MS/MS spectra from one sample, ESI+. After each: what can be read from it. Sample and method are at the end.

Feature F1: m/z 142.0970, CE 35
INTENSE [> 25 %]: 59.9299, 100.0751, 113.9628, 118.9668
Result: Likely formula C6H11N3O ([M+H]+, ion C6H12N3O+). Some main peaks are unassigned, so the spectrum may be mixed. The spectrum may be mixed. RT = 8.0 min

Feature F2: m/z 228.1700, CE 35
INTENSE [> 25 %]: 70.0647 [C4H8N+ loss of C7H14N2O2], 86.0960 [C5H12N+ loss of C6H10N2O2], 98.0595 [C5H8NO+ loss of C6H14N2O], 228.1697 [precursor]
MODERATE [5–25 %]: 71.0773, 92.0302, 125.0699 [C6H9N2O+ loss of C5H13NO], 200.1748 [C10H22N3O+ loss of CO]
Result: Likely formula C11H21N3O2 ([M+H]+, ion C11H22N3O2+). Class: Carboxylic acids and derivatives. Estimated probability 0.88. RT = 8.0 min.
Chance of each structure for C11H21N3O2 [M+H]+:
NCCCCCNC(=O)C1CCCN1C=O (in silico) 20%
not listed 80%

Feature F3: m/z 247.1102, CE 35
INTENSE [> 25 %]: 70.0647 [C4H8N+ loss of C6H11NO3S]
MODERATE [5–25 %]: 97.1273, 100.8603, 228.8174, 228.8294
Result: Best ion formula, uncertain: C10H19N2O3S+. Class: Carboxylic acids and derivatives. Estimated probability 0.53. RT = 8.1 min

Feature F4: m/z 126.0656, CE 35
INTENSE [> 25 %]: 81.0443 [C4H5N2+ loss of CH3NO], 84.9592
MODERATE [5–25 %]: 53.0382 [C4H5+ loss of CH3N3O], 54.0335 [C3H4N+ loss of C2H4N2O], 56.0493 [C3H6N+ loss of C2H2N2O], 56.9645, 70.0647 [C4H8N+ loss of CN2O], 71.0123, 80.0490, 102.9697, 108.0438, 109.0390 [C5H5N2O+ loss of NH3]
FAINT [≤ 5 %]: 99.0549 [C4H7N2O+ loss of HCN]
Result: Likely formula C5H7N3O ([M+H]+, ion C5H8N3O+). Estimated probability 0.89. The spectrum may be mixed. RT = 8.1 min.
Chance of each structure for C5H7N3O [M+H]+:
2-(1H-imidazol-5-yl)acetamide, NC(=O)Cc1cnc[nH]1 33%
1,2-dihydropyrazine-2-carboxamide, NC(=O)C1C=NC=CN1 9%
not listed 58%

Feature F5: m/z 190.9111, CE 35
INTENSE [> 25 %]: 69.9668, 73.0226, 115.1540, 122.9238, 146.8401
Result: Likely inorganic or metal-containing ion. Estimated probability 0.65. RT = 8.1 min

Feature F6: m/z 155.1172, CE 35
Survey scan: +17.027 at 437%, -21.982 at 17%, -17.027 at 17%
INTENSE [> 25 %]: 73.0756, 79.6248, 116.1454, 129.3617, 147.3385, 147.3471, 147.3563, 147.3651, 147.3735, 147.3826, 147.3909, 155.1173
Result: Composition C8H15N2O+; not identified further. A better scan would help confirm this. Some main peaks are unassigned, so the spectrum may be mixed. RT = 8.2 min

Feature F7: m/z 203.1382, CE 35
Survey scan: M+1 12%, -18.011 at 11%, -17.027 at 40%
INTENSE [> 25 %]: 100.0751 [C5H10NO+ loss of C4H9NO2], 203.1380 [precursor]
MODERATE [5–25 %]: 58.0682, 126.0906 [C7H12NO+ loss of C2H7NO2], 148.1689, 163.9133
Result: Likely formula C9H18N2O3 ([M+H]+, ion C9H19N2O3+). Estimated probability 0.75. RT = 8.3 min.
Chance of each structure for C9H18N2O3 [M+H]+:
N-Acetylisoputreanine, CC(=O)NCCCNCCCC(=O)O 28%
not listed 72%

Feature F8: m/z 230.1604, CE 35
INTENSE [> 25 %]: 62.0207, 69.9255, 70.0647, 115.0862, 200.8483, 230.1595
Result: Composition C9H20N5O2+; not identified further. A better scan would help confirm this. RT = 8.3 min

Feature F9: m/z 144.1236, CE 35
INTENSE [> 25 %]: 58.0648 [C3H8N+ loss of C2H6N4], 84.0803
MODERATE [5–25 %]: 55.0539, 72.0804, 102.0544
Result: Best ion formula, uncertain: C5H14N5+. Estimated probability 0.68. The spectrum may be mixed. RT = 8.4 min

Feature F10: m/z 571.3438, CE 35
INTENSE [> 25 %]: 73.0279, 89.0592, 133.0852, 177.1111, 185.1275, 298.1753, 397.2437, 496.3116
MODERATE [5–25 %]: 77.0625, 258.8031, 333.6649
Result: Formula candidates: C29H48N4NaO6+, score 0.12. Losses from the precursor: C2H5NO2 to 496.3116. The spectrum may be mixed. RT = 8.4 min

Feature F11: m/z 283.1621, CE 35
INTENSE [> 25 %]: 140.0675 [C5H11NNaO2+ loss of C7H13NO2], 166.0830 [C7H13NNaO2+ loss of C5H11NO2]
MODERATE [5–25 %]: 98.8547, 133.0851 [C6H13O3+ loss of C6H11N2NaO], 274.3269
Result: Best ion formula, uncertain: C12H24N2NaO4+. Class: Carboxylic acids and derivatives. Estimated probability 0.71. The spectrum may be mixed. RT = 8.4 min

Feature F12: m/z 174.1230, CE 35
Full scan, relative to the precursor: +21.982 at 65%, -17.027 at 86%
INTENSE [> 25 %]: 72.0803 [C4H10N+ loss of C3H6N2O2]
MODERATE [5–25 %]: 55.0540 [C4H7+ loss of C3H9N3O2], 57.9029, 94.0348
Result: Likely formula C7H15N3O2 ([M+H]+, ion C7H16N3O2+). Class: Carboxylic acids and derivatives. Estimated probability 0.76. RT = 8.6 min

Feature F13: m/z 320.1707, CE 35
INTENSE [> 25 %]: 98.0596 [C5H8NO+], 155.0807 [C7H11N2O2+ loss of C8H11N3O], 203.7652, 233.1277 [C13H17N2O2+ loss of C2H5N3O], 261.1224 [C14H17N2O3+ loss of CH5N3], 320.1707 [precursor]
MODERATE [5–25 %]: 59.9737, 121.8794, 185.0222
Result: Tentatively N=C(N)NCCCC1NC(=O)C(Cc2ccc(O)cc2)NC1=O or a related isomer (C15H21N5O3, [M+H]+). Estimated probability 0.57. RT = 8.7 min.
Chance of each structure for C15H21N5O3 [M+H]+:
N=C(N)NCCCC1NC(=O)C(Cc2ccc(O)cc2)NC1=O 57%
not listed 43%

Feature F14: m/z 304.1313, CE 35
INTENSE [> 25 %]: 58.0648 [C3H8N+], 70.0646 [C4H8N+], 91.0537 [C7H7+], 212.2363
MODERATE [5–25 %]: 93.9610, 157.1165
Result: Likely formula C12H21N3O4S ([M+H]+, ion C12H22N3O4S+). Class: Carboxylic acids and derivatives. A better scan would help confirm this. Estimated probability 0.90. RT = 8.8 min.
Chance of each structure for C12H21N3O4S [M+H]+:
Pro-Met-Gly, CSCCC(NC(=O)C1CCCN1)C(=O)NCC(=O)O 45%
not listed 55%

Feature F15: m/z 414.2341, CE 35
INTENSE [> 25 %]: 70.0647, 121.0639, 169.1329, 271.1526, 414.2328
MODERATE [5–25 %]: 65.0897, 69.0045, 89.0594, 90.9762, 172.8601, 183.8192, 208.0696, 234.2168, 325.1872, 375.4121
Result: Not annotated. RT = 9.1 min

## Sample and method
Sample origin: Homo sapiens
Acquired on: Obitrap ID-X Tribrid
This injection: material: tibial bone; method: HILIC, positive ESI, metabolomics; decomposition stage: Skeletonised; time: 790 days post-mortem; clinical group: deceased body donor
Study: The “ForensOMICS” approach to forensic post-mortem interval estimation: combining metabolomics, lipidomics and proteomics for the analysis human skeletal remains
